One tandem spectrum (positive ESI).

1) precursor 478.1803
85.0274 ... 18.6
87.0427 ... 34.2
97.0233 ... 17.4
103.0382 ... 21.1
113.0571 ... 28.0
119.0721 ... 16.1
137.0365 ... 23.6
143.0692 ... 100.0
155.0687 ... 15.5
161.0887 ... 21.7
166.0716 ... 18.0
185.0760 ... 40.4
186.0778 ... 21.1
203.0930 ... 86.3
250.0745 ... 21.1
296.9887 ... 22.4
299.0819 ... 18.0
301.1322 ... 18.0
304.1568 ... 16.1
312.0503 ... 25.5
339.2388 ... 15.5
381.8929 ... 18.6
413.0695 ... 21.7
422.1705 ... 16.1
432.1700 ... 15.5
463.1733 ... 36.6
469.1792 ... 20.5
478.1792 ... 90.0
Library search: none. Formula: undetermined. Small ions: 103.0382 C4H7O3+, 85.0274 C4H5O2+. Retention time: 0.7 min.

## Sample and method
Sample origin: Homo sapiens
MS platform: maXis
Preparation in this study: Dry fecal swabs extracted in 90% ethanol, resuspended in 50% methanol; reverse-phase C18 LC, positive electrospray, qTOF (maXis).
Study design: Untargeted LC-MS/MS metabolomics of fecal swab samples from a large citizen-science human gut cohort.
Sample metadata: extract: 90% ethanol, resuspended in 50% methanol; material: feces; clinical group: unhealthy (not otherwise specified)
Title: AmericanGut3K dataset
